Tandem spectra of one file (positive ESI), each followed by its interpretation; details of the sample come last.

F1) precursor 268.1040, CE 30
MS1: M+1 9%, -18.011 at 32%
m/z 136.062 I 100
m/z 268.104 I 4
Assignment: [M+H]+ of C10H13N5O4; a weak lead is Adenosine, Nc1ncnc2c1ncn2C1OC(CO)C(O)C1O or something close to it. Confidence 0.53. Eluted at 1242 s.
Possible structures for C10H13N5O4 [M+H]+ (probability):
0.22 2-(hydroxymethyl)-5-(2-imino-1H-purin-9-yl)oxolane-3,4-diol, N=c1nc2c(c[nH]1)ncn2C1OC(CO)C(O)C1O
0.08 Adenosine, Nc1ncnc2c1ncn2C1OC(CO)C(O)C1O
0.07 2-(6-aminopurin-9-yl)-5-methoxyoxolane-3,4-diol, COC1OC(n2cnc3c(N)ncnc32)C(O)C1O
0.05 Nc1nncc2c1ncn2C1OC(CO)C(O)C1O
0.03 2-(hydroxymethyl)-5-(6-imino-7H-purin-1-yl)oxolane-3,4-diol, N=c1c2[nH]cnc2ncn1C1OC(CO)C(O)C1O
0.55 something else
Peak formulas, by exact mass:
136.062: C5H6N5+
268.104: C10H14N5O4+ (precursor)

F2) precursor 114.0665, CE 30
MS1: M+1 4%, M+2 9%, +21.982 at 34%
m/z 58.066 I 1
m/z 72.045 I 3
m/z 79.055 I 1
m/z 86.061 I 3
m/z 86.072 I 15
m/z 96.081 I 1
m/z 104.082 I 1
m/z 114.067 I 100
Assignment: [M+H]+ of C4H7N3O; a weak lead is Creatinine, CN1CC(=O)NC1=N or something close to it. Confidence 0.52. Eluted at 1243 s.
Possible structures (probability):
0.37 Creatinine, CN1CC(=O)NC1=N as [M+H]+
0.07 Creatine, CN(CC(=O)O)C(=N)N as [M+H-H2O]+
0.56 something else
Peak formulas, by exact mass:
58.066: C3H8N+
72.045: C3H6NO+
86.072: C3H8N3+
114.067: C4H8N3O+ (precursor)

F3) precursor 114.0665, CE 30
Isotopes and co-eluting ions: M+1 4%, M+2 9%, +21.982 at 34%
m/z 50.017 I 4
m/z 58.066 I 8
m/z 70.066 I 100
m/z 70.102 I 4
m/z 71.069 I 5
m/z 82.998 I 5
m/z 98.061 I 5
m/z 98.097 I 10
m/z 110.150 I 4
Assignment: Tentative composition C4H8N3O+. This scan alone may not settle the call. Eluted at 1243 s.

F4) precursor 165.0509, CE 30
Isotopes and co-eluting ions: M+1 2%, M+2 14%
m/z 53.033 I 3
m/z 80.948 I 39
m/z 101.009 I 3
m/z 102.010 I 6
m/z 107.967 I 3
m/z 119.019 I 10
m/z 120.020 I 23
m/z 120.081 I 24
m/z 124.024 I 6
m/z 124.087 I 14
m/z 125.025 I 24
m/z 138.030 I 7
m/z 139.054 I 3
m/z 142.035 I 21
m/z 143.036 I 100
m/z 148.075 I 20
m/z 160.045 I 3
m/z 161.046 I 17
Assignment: Probably not a sample metabolite as such: magnesium adduct ion, MgC6H9N2O2+. This scan alone may not settle the call. Confidence 0.92. Eluted at 1244 s.

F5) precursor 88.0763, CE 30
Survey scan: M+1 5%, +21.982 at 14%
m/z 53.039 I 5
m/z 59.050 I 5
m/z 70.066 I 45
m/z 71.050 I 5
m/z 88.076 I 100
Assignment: Likely formula C4H9NO ([M+H]+, ion C4H10NO+). Confidence 0.87. Eluted at 1244 s.
Possible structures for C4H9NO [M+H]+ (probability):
0.12 3-aminobut-3-en-2-ol, C=C(N)C(C)O
0.04 1-aminobut-3-en-1-ol, C=CCC(N)O
0.04 2-methylazetidin-2-ol, CC1(O)CCN1
0.80 something else
Peak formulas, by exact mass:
53.039: C4H5+
59.050: C3H7O+
70.066: C4H8N+
71.050: C4H7O+
88.076: C4H10NO+ (precursor)

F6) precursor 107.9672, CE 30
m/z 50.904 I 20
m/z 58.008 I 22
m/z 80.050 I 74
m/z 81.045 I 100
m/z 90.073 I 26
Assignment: No confident formula. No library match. Eluted at 1244 s.

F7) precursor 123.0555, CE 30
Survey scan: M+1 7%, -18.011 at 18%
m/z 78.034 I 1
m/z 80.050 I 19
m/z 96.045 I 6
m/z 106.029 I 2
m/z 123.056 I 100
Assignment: [M+H]+ of C6H6N2O; best candidate, uncertain: Nicotinamide, NC(=O)c1cccnc1. Confidence 0.65. Eluted at 1244 s.
Possible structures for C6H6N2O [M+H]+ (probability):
0.65 Nicotinamide, NC(=O)c1cccnc1
0.35 something else
Peak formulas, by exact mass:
78.034: C5H4N+
80.050: C5H6N+
96.045: C5H6NO+
106.029: C6H4NO+
123.056: C6H7N2O+ (precursor)

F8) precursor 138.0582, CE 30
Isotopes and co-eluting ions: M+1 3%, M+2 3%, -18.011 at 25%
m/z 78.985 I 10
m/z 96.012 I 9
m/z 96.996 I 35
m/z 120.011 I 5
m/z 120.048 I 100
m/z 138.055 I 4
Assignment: Precursor loses H2O to 120.048, C3H9N to 78.985. No confident formula. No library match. Eluted at 1245 s.

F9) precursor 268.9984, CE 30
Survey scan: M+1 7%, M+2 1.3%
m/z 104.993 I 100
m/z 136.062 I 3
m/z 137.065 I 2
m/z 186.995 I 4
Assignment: Probably not a sample metabolite as such: salt cluster ion, C6H9O6Na4+. Confidence 0.97. Eluted at 1245 s.

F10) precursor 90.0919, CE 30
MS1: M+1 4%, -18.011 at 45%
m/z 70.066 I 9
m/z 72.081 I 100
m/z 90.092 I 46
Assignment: Likely formula C4H11NO ([M+H]+, ion C4H12NO+). Confidence 0.82. Eluted at 1245 s.
Possible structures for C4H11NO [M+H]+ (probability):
0.48 Dimethylethanolamine, CN(C)CCO
0.04 2-(ethylamino)ethanol, CCNCCO
0.48 something else
Peak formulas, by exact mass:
72.081: C4H10N+
90.092: C4H12NO+ (precursor)

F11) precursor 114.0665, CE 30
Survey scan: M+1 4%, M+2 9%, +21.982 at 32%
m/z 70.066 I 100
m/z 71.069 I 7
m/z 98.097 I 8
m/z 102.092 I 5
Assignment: Tentative composition C4H8N3O+. Eluted at 1247 s.

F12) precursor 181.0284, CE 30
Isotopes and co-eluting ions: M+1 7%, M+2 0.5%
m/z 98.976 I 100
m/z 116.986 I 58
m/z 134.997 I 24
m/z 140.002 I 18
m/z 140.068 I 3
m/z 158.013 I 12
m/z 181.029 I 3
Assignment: Probably not a sample metabolite as such: calcium adduct ion, CaC6H9N2O2+. Confidence 0.89. Eluted at 1247 s.

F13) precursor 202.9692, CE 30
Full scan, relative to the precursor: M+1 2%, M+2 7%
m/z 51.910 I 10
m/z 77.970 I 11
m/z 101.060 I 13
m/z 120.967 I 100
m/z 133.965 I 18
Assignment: Reads as inorganic or metal-containing ion. Confidence 0.65. Eluted at 1247 s.

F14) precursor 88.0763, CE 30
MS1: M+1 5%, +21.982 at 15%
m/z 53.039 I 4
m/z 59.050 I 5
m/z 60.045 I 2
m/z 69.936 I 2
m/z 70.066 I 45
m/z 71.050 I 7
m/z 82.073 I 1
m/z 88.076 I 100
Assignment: Likely formula C4H9NO ([M+H]+, ion C4H10NO+). Confidence 0.87. Eluted at 1247 s.
Possible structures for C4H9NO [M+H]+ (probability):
0.12 3-aminobut-3-en-2-ol, C=C(N)C(C)O
0.04 1-aminobut-3-en-1-ol, C=CCC(N)O
0.04 2-methylazetidin-2-ol, CC1(O)CCN1
0.80 something else
Peak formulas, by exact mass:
53.039: C4H5+
59.050: C3H7O+
60.045: C2H6NO+
70.066: C4H8N+
71.050: C4H7O+
88.076: C4H10NO+ (precursor)

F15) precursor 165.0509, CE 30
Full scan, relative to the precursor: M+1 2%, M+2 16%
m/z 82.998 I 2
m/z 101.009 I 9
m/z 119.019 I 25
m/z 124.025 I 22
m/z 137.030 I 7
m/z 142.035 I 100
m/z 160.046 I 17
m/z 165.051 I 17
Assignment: Probably not a sample metabolite as such: magnesium adduct ion, MgC6H9N2O2+. Confidence 0.94. Eluted at 1247 s.

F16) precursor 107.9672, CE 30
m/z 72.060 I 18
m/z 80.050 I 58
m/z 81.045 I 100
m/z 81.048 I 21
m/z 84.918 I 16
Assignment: No confident formula. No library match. Eluted at 1248 s.

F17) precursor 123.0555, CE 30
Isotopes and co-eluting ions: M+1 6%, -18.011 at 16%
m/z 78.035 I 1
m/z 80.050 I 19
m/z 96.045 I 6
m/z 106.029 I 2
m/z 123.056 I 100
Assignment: [M+H]+ of C6H6N2O; best candidate, uncertain: Nicotinamide, NC(=O)c1cccnc1. Confidence 0.65. Eluted at 1248 s.
Possible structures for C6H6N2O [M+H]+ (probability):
0.65 Nicotinamide, NC(=O)c1cccnc1
0.35 something else
Peak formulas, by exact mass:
78.035: C5H4N+
80.050: C5H6N+
96.045: C5H6NO+
106.029: C6H4NO+
123.056: C6H7N2O+ (precursor)

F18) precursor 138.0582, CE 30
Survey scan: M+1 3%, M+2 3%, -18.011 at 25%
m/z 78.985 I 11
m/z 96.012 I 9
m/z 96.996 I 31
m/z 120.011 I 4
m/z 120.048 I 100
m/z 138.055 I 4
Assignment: Precursor loses H2O to 120.048, C3H9N to 78.985. No confident formula. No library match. Eluted at 1249 s.

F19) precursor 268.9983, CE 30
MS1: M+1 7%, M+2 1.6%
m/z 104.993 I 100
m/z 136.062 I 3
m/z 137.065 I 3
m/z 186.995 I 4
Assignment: Probably not a sample metabolite as such: salt cluster ion, C6H9O6Na4+. Confidence 0.97. Eluted at 1249 s.

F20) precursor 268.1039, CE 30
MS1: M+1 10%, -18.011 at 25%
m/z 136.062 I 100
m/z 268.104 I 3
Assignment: [M+H]+ of C10H13N5O4; a weak lead is Adenosine, Nc1ncnc2c1ncn2C1OC(CO)C(O)C1O or something close to it. Confidence 0.53. Eluted at 1250 s.
Possible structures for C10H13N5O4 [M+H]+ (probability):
0.12 2-(hydroxymethyl)-5-(2-imino-1H-purin-9-yl)oxolane-3,4-diol, N=c1nc2c(c[nH]1)ncn2C1OC(CO)C(O)C1O
0.08 Adenosine, Nc1ncnc2c1ncn2C1OC(CO)C(O)C1O
0.05 Nc1nncc2c1ncn2C1OC(CO)C(O)C1O
0.04 2-(6-aminopurin-9-yl)-5-methoxyoxolane-3,4-diol, COC1OC(n2cnc3c(N)ncnc32)C(O)C1O
0.71 something else
Peak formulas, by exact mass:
136.062: C5H6N5+
268.104: C10H14N5O4+ (precursor)

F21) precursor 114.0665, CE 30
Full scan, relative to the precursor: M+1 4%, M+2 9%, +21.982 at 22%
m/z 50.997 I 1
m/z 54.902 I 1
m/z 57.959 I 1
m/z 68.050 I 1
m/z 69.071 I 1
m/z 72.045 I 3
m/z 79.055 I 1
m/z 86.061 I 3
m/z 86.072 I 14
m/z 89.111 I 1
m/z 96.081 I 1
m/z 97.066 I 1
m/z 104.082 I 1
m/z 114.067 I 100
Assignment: [M+H]+ of C4H7N3O; a weak lead is Creatinine, CN1CC(=O)NC1=N or something close to it. Confidence 0.52. Eluted at 1250 s.
Possible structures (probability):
0.37 Creatinine, CN1CC(=O)NC1=N as [M+H]+
0.07 Creatine, CN(CC(=O)O)C(=N)N as [M+H-H2O]+
0.56 something else
Peak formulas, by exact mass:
72.045: C3H6NO+
86.072: C3H8N3+
114.067: C4H8N3O+ (precursor)

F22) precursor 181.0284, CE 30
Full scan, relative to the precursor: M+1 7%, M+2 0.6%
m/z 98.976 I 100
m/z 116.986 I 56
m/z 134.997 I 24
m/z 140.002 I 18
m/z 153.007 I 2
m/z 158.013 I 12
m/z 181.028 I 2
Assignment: Probably not a sample metabolite as such: calcium adduct ion, CaC6H9N2O2+. Confidence 0.89. Eluted at 1250 s.

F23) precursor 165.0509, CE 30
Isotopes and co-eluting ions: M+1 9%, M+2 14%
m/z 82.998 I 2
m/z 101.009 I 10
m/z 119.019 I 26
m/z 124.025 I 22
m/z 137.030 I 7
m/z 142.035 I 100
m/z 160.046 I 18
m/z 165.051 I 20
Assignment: Probably not a sample metabolite as such: magnesium adduct ion, MgC6H9N2O2+. Confidence 0.94. Eluted at 1251 s.

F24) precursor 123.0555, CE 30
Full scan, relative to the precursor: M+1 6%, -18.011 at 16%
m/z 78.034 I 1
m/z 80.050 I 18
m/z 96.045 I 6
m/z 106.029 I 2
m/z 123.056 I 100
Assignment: [M+H]+ of C6H6N2O; best candidate, uncertain: Nicotinamide, NC(=O)c1cccnc1. Confidence 0.65. Eluted at 1252 s.
Possible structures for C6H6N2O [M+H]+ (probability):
0.65 Nicotinamide, NC(=O)c1cccnc1
0.35 something else
Peak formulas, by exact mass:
78.034: C5H4N+
80.050: C5H6N+
96.045: C5H6NO+
106.029: C6H4NO+
123.056: C6H7N2O+ (precursor)

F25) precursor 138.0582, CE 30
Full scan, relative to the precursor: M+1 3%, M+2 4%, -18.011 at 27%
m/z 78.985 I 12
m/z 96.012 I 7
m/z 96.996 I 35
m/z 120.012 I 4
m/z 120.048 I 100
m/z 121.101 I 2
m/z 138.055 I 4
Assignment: Precursor loses H2O to 120.048, C3H9N to 78.985. No confident formula. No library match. Eluted at 1252 s.

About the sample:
Organism: Mus musculus
Acquired on: Thermo Q Exactive HF-X Orbitrap
Genotype: wild type
Extract: acetonitrile/methanol/water 4/4/2
Material: Liver
Treatment: fed (control)
Method: HILIC positive mode
Dataset: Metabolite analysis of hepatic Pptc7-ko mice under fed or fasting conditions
